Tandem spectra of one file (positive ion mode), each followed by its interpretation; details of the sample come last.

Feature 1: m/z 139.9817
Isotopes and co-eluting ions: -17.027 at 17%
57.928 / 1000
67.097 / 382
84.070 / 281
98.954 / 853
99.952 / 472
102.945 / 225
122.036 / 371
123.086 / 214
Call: Likely inorganic or metal-containing ion. A better scan would help confirm this. tR 14.5 min. Collision energy 15.

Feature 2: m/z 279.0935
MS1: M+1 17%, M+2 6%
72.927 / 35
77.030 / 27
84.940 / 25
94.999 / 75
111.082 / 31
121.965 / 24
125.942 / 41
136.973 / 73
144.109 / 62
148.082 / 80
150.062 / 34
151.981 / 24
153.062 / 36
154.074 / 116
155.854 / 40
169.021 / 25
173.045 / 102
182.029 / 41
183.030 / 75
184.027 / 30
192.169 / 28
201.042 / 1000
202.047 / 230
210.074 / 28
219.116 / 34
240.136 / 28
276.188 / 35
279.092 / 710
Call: Ion formula probably C18H16OP+. Much of the strong signal is not assigned to this ion. tR 14.5 min. Collision energy 15.

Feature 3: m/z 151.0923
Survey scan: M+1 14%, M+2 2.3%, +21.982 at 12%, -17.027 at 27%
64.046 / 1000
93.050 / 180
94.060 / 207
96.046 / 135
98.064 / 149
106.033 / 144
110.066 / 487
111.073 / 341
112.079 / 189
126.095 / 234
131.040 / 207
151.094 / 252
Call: Precursor loses C2H7N to 106.033. tR 14.5 min. Collision energy 15.

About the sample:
MS platform: Waters SYNAPT G2-S
